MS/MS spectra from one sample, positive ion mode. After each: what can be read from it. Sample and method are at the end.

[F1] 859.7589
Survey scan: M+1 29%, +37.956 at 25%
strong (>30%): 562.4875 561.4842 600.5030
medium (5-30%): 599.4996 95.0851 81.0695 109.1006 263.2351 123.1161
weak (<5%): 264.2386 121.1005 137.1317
Ion formula probably C54H100NO6+. tR 14.4 min. Energy setting: 27.

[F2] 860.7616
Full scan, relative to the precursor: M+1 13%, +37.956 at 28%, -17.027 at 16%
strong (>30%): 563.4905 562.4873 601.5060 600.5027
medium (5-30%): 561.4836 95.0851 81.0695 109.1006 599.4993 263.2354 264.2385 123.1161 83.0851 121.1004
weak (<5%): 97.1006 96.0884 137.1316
Ion formula probably C54H100NO6+. The selected precursor is its M+2 isotope peak. tR 14.4 min. Energy setting: 27.

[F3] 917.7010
strong (>30%): 604.5343 618.5135 602.5189 603.5306 [C39H71O4+] 617.5103 [C39H69O5+] 620.5291 95.0851 [C7H11+] 601.5154 [C39H69O4+]
medium (5-30%): 109.1006 [C8H13+] 81.0695 [C6H9+] 279.2298 [C18H31O2+] 616.4975 849.6895 600.5026 135.1160 [C10H15+] 261.2194 [C18H29O+] 619.5255 121.1005 [C9H13+]
Ion formula probably C57H98KO6+. The spectrum may be mixed. tR 14.4 min. Energy setting: 27.

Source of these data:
Species: Helicoverpa armigera
Mass spectrometer: Thermo Fusion Tribrid Orbitrap
Time: mid response (12-24 h)
Material: whole larvae
Medium: artificial diet
Treatment: artificial diet (control)
Method: positive mode
Sample metadata: sample source: Mid
Data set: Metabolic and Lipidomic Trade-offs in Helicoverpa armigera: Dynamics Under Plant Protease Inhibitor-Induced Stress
